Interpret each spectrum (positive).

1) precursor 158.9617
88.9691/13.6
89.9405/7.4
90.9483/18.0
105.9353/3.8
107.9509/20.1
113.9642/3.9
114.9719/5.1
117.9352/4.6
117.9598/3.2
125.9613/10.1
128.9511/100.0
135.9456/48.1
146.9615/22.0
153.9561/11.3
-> Likely inorganic or metal-containing ion. tR 2.5 min.

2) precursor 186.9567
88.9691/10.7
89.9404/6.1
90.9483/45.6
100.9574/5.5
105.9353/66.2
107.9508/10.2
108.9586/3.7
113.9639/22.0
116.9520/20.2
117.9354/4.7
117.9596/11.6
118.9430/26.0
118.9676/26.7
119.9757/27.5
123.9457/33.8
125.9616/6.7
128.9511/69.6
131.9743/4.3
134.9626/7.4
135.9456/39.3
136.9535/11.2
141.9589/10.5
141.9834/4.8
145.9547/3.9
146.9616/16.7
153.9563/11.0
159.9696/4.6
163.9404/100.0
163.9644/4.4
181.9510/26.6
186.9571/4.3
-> Likely inorganic or metal-containing ion. tR 2.7 min.

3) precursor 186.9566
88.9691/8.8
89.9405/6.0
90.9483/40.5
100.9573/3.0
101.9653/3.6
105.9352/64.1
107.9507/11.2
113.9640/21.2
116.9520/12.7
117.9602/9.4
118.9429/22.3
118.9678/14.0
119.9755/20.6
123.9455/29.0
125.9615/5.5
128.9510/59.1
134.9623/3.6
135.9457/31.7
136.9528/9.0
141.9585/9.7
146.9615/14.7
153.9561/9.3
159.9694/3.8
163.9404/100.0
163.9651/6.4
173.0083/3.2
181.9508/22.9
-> Likely inorganic or metal-containing ion. tR 2.5 min.

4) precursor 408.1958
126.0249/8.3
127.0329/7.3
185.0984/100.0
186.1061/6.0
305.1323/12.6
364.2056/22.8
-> Ion formula probably C20H30N3O4S+. tR 2.7 min.
Annotated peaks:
- m/z 364.2056 C19H30N3O2S+ loss of CO2
- m/z 305.1323 C16H21N2O2S+
- m/z 186.1061 C8H16N3S+
- m/z 127.0329 C5H7N2S+

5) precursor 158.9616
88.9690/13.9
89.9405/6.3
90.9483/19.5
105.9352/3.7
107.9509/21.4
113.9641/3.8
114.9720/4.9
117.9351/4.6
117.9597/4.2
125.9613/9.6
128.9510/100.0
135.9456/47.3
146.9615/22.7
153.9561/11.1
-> Likely inorganic or metal-containing ion. tR 2.6 min.

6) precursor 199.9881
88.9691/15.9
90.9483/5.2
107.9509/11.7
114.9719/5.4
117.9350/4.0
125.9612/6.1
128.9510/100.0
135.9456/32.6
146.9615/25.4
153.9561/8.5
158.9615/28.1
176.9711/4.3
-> Likely inorganic or metal-containing ion. tR 2.8 min.

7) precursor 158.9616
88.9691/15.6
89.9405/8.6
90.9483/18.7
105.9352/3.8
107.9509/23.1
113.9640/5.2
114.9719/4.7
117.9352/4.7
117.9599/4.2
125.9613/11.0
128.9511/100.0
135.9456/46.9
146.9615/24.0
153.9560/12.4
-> Likely inorganic or metal-containing ion. tR 2.7 min.

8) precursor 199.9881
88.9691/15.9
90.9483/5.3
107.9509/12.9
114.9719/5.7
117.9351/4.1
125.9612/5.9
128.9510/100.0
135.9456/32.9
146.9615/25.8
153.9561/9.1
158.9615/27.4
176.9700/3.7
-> Likely inorganic or metal-containing ion. tR 2.5 min.

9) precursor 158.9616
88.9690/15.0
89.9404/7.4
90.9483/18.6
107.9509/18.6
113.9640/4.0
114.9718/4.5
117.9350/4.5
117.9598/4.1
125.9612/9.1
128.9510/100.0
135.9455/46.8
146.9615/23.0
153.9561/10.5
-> Likely inorganic or metal-containing ion. tR 2.8 min.

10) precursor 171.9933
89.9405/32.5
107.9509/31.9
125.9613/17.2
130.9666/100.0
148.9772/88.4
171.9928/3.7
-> Likely inorganic or metal-containing ion. tR 2.5 min.

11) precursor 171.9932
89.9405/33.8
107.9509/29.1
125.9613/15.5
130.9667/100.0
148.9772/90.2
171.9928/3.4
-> Likely inorganic or metal-containing ion. tR 2.6 min.

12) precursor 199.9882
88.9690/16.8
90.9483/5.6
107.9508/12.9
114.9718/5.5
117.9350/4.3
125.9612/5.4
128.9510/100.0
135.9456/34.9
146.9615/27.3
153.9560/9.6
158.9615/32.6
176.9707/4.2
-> Likely inorganic or metal-containing ion. tR 2.6 min.

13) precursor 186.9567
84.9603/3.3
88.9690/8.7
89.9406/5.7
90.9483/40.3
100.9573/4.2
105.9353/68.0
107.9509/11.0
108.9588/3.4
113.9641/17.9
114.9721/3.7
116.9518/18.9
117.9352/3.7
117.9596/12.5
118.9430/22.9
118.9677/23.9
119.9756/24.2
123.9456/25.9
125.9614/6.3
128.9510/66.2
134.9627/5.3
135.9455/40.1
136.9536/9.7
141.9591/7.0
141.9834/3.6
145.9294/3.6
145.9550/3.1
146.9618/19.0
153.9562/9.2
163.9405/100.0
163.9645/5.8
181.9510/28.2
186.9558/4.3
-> Likely inorganic or metal-containing ion. tR 2.6 min.

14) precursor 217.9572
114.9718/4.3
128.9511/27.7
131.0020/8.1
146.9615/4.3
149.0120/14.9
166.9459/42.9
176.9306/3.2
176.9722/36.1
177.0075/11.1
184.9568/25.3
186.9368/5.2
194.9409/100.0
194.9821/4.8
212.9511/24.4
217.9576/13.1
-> Likely inorganic or metal-containing ion. tR 2.6 min.

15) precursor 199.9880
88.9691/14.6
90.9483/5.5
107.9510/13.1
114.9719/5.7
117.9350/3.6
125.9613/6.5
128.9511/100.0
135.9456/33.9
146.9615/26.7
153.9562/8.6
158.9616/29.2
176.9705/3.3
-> Likely inorganic or metal-containing ion. tR 2.7 min.

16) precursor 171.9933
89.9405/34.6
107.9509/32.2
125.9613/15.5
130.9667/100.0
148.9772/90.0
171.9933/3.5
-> Likely inorganic or metal-containing ion. tR 2.7 min.

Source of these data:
Source: Stachytarpheta cayennensis
MS platform: Q Exactive
Extract: methanol-water (4:1)
Method: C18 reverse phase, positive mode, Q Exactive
Latitude and longitude as deposited: 21.64 N, 158.07 W
Material: plant
Data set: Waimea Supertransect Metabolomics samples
